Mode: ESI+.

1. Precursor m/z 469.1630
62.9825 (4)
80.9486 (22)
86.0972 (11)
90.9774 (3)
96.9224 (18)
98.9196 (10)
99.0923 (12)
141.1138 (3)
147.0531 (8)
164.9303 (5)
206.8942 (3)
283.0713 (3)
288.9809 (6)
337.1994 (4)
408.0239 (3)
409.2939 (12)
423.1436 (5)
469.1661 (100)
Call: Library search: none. No formula scored well. Fragments with one fitting formula: 141.1138 C6H13N4+, 99.0923 C5H11N2+, 86.0972 C5H12N+. Possible markers: 86.0972 (leucine or isoleucine immonium). Retention 0.8 min.

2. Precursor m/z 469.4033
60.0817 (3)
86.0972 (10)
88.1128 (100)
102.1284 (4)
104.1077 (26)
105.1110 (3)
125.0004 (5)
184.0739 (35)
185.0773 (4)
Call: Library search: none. No formula scored well. Fragments with one fitting formula: 104.1077 C5H14NO+, 88.1128 C5H14N+, 86.0972 C5H12N+. Possible markers: 104.1077 (choline). Retention 1.2 min.

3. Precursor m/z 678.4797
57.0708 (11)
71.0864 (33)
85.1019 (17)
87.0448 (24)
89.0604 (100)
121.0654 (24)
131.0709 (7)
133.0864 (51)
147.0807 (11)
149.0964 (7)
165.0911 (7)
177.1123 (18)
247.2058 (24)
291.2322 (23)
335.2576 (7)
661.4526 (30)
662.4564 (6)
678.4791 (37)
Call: [M+NH4]+ of C35H64O11; a weak lead is CCCCCCCCCc1ccc(OCCOCCOCCOCCOCCOCCOCCOCCOCCOCCO)cc1 or something close to it. Retention 1.6 min.
Structure candidates for C35H64O11 [M+NH4]+, most likely first: 17% CCCCCCCCCc1ccc(OCCOCCOCCOCCOCCOCCOCCOCCOCCOCCO)cc1; 14% CCCCCCC(C)(C)c1ccc(OCCOCCOCCOCCOCCOCCOCCOCCOCCOCCO)cc1; 6% CC(C)CC(C)CC(C)c1ccc(OCCOCCOCCOCCOCCOCCOCCOCCOCCOCCO)cc1; 63% not listed
Peak formulas, by exact mass: 57.0708 C4H9+; 71.0864 C5H11+; 85.1019 C6H13+; 87.0448 C4H7O2+; 89.0604 C4H9O2+; 121.0654 C8H9O+; 131.0709 C6H11O3+; 133.0864 C6H13O3+; 147.0807 C10H11O+; 149.0964 C10H13O+; 165.0911 C10H13O2+; 177.1123 C8H17O4+; 247.2058 C17H27O+; 291.2322 C19H31O2+; 661.4526 C35H65O11+; 678.4791 precursor

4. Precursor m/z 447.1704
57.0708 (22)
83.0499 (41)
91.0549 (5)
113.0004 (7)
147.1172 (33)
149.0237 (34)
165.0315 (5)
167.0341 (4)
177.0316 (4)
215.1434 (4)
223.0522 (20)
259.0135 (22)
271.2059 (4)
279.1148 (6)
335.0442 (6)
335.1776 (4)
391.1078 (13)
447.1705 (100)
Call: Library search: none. Ranked ion formulas (unconfirmed): C20H33O7P2+, score 0.25. Precursor loses C4H8 to 391.1078. Fragments with one fitting formula: 147.1172 C11H15+, 91.0549 C7H7+, 83.0499 C5H7O+, 57.0708 C4H9+. Retention 1.4 min.

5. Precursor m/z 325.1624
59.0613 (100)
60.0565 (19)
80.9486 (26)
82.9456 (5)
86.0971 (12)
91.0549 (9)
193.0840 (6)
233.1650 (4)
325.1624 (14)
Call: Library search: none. Ranked ion formulas (unconfirmed): C13H21N6O4+, score 0.16. Fragments with one fitting formula: 91.0549 C7H7+, 86.0971 C5H12N+, 59.0613 C2H7N2+. Retention 0.8 min.

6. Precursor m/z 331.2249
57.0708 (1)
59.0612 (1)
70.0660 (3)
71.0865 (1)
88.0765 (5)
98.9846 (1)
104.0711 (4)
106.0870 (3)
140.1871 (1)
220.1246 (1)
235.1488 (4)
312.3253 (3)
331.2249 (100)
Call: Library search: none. No formula scored well. Fragments with one fitting formula: 106.0870 C4H12NO2+, 104.0711 C4H10NO2+, 88.0765 C4H10NO+, 71.0865 C5H11+, 70.0660 C4H8N+, 59.0612 C2H7N2+, 57.0708 C4H9+. Possible markers: 70.0660 (proline immonium). Retention 1.6 min.

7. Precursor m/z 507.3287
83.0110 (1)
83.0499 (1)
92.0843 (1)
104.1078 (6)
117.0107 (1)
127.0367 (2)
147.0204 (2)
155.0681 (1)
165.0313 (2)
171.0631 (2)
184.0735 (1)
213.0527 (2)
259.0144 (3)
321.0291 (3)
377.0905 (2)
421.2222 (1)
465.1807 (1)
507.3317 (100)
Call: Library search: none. No formula scored well. Fragments with one fitting formula: 104.1078 C5H14NO+, 83.0499 C5H7O+. Possible markers: 104.1078 (choline). Retention 1.6 min.

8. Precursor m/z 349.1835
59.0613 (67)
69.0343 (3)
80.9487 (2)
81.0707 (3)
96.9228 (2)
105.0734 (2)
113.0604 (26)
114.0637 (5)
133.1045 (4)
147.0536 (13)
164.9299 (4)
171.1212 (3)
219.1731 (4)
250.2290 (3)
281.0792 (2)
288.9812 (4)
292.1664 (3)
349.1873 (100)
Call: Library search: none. No formula scored well. Fragments with one fitting formula: 113.0604 C6H9O2+, 59.0613 C2H7N2+. Retention 0.9 min.

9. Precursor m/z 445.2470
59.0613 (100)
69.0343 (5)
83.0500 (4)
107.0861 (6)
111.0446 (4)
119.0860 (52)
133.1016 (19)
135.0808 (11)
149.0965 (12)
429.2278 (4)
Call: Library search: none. No formula scored well. Fragments with one fitting formula: 133.1016 C10H13+, 119.0860 C9H11+, 107.0861 C8H11+, 69.0343 C4H5O+, 59.0613 C2H7N2+. Retention 1.0 min.

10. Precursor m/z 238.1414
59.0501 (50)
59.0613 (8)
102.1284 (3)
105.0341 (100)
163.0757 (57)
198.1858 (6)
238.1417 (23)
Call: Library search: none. No formula scored well. Fragments with one fitting formula: 59.0613 C2H7N2+, 59.0501 C3H7O+. Retention 0.9 min.

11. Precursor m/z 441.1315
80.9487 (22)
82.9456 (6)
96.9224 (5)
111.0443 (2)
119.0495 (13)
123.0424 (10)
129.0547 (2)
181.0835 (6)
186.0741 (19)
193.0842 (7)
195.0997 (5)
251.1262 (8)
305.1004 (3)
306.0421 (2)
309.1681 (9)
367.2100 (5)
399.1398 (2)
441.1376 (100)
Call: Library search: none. No formula scored well. Retention 0.8 min.

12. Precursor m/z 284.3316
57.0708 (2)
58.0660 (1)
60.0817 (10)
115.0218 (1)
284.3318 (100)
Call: Likely cetrimonium, CCCCCCCCCCCCCCCC[N+](C)(C)C or a close isomer (C19H42N, [M]+). Likely class: Organonitrogen compounds. Retention 1.6 min.
Structure candidates for C19H42N [M]+, most likely first: 80% cetrimonium, CCCCCCCCCCCCCCCC[N+](C)(C)C; 20% not listed
Peak formulas, by exact mass: 57.0708 C4H9+; 58.0660 C3H8N+; 60.0817 C3H10N+; 284.3318 precursor

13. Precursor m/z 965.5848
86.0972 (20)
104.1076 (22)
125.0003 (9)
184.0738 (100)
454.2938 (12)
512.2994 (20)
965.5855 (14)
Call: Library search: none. No formula scored well. Fragments with one fitting formula: 104.1076 C5H14NO+, 86.0972 C5H12N+. Possible markers: 104.1076 (choline). Retention 1.1 min.

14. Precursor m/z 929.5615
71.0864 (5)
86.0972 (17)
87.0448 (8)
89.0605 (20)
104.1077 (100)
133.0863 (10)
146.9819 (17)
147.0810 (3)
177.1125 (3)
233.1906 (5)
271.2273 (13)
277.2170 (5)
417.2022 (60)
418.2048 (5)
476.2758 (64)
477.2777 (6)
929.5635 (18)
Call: Tentative composition C42H88N2NaO14P2+. Retention 1.1 min.
Peak formulas, by exact mass: 71.0864 C5H11+; 86.0972 C5H12N+; 87.0448 C4H7O2+; 89.0605 C4H9O2+; 104.1077 C5H14NO+; 133.0863 C6H13O3+; 146.9819 C2H5NaO4P+; 233.1906 C16H25O+; 271.2273 C16H31O3+; 277.2170 C18H29O2+; 929.5635 precursor

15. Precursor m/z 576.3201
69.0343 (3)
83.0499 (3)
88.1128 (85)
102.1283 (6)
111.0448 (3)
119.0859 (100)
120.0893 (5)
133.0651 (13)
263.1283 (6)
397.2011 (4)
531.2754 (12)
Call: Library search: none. No formula scored well. Fragments with one fitting formula: 119.0859 C9H11+, 102.1283 C6H16N+, 88.1128 C5H14N+. Retention 1.7 min.

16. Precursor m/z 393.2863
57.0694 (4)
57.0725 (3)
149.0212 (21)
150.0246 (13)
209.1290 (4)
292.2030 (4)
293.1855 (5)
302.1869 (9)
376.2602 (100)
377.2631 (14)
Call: Tentative composition C21H37N4O3+. This ion alone may not settle the call. Retention 1.0 min.
Peak formulas, by exact mass: 57.0694 C4H9+; 376.2602 C21H34N3O3+

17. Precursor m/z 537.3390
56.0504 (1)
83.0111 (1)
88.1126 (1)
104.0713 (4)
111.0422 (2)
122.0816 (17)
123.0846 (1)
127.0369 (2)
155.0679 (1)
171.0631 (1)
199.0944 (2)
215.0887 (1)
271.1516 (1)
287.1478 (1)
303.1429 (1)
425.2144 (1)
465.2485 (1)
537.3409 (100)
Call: Tentative composition C28H50NaO8+. This ion alone may not settle the call. Retention 1.3 min.

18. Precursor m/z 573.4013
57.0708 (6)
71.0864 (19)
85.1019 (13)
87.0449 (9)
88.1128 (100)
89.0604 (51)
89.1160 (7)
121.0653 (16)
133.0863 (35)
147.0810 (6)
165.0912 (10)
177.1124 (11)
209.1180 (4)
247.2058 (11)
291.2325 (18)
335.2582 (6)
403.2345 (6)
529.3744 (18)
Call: Likely formula C31H56O9 ([M+H]+, ion C31H57O9+). Retention 1.5 min.
Structure candidates for C31H56O9 [M+H]+, most likely first: 48% CCCCCCCCCc1ccc(OCCOCCOCCOCCOCCOCCOCCOCCO)cc1; 3% CCC(C)CCC(CC)c1ccc(OCCOCCOCCOCCOCCOCCOCCOCCO)cc1; 49% not listed
Peak formulas, by exact mass: 57.0708 C4H9+; 71.0864 C5H11+; 85.1019 C6H13+; 87.0449 C4H7O2+; 121.0653 C8H9O+; 147.0810 C10H11O+; 165.0912 C10H13O2+; 209.1180 C12H17O3+; 247.2058 C17H27O+; 291.2325 C19H31O2+; 403.2345 C20H35O8+; 529.3744 C29H53O8+

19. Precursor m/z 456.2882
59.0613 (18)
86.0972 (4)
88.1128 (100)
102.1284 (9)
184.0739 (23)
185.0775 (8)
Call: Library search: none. No formula scored well. Fragments with one fitting formula: 102.1284 C6H16N+, 88.1128 C5H14N+, 59.0613 C2H7N2+. Retention 1.1 min.

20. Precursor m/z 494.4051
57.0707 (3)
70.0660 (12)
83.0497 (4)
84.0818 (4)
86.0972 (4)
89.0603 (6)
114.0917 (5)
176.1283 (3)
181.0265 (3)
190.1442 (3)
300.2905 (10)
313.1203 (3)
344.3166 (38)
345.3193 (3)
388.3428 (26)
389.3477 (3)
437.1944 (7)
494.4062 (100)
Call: Tentative composition C26H56NO7+. Retention 1.0 min.
Structure candidates for C26H55NO7 [M+H]+, most likely first: 22% CCCCCCCCCCCCN(CCOCCOCCO)CCOCCOCCOCCO (in silico); 78% not listed
Peak formulas, by exact mass: 57.0707 C4H9+; 70.0660 C4H8N+; 83.0497 C5H7O+; 84.0818 C5H10N+; 86.0972 C5H12N+; 114.0917 C6H12NO+; 176.1283 C8H18NO3+; 190.1442 C9H20NO3+; 300.2905 C18H38NO2+; 344.3166 C20H42NO3+; 388.3428 C22H46NO4+; 494.4062 precursor

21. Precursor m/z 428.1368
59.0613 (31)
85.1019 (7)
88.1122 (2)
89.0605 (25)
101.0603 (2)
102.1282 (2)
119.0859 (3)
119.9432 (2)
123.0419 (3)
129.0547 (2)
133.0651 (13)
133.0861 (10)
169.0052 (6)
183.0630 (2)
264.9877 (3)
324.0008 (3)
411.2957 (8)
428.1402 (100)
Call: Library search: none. No formula scored well. Fragments with one fitting formula: 119.0859 C9H11+, 102.1282 C6H16N+, 101.0603 C5H9O2+, 89.0605 C4H9O2+, 88.1122 C5H14N+, 85.1019 C6H13+, 59.0613 C2H7N2+. Possible markers: 89.0605 (polyethylene glycol unit). Retention 0.9 min.

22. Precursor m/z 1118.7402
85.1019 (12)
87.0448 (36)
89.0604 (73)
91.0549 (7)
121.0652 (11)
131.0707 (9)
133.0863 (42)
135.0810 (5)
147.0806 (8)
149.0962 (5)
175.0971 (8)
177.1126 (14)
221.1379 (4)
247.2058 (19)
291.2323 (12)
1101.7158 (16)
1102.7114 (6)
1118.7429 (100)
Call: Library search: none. No formula scored well. Precursor loses NH3 to 1101.7158. Fragments with one fitting formula: 91.0549 C7H7+, 89.0604 C4H9O2+, 87.0448 C4H7O2+, 85.1019 C6H13+. Possible markers: 89.0604 (polyethylene glycol unit). Retention 1.2 min.

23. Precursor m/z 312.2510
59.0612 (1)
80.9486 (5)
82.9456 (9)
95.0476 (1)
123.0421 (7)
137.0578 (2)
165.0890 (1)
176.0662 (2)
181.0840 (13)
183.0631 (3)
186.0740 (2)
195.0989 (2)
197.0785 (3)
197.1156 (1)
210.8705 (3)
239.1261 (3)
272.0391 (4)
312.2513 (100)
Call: Composition C16H35NNaO3+; not identified further. This ion alone may not settle the call. Retention 0.8 min.

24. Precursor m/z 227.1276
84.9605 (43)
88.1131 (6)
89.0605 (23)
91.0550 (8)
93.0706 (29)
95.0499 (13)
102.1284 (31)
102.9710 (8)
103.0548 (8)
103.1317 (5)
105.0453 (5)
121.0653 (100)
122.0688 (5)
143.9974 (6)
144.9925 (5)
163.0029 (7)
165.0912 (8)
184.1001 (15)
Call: [M+H]+ of C12H18O4; best candidate, uncertain: 2-[2-(2-phenoxyethoxy)ethoxy]ethanol, OCCOCCOCCOc1ccccc1. Retention 1.6 min.
Structure candidates for C12H18O4 [M+H]+, most likely first: 55% 2-[2-(2-phenoxyethoxy)ethoxy]ethanol, OCCOCCOCCOc1ccccc1; 45% not listed
Peak formulas, by exact mass: 89.0605 C4H9O2+; 91.0550 C7H7+; 93.0706 C7H9+; 95.0499 C6H7O+; 103.0548 C8H7+; 121.0653 C8H9O+; 165.0912 C10H13O2+

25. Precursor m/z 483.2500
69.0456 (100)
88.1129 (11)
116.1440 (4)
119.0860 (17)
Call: Tentative composition C25H40O7P+. This ion alone may not settle the call. Retention 1.0 min.

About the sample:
Sample origin: Homo sapiens
Preparation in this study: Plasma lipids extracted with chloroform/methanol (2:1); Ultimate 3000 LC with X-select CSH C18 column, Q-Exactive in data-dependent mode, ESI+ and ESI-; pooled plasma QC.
Method: positive mode (ESI+)
Extract: chloroform/methanol (2:1)
Material: plasma
Study: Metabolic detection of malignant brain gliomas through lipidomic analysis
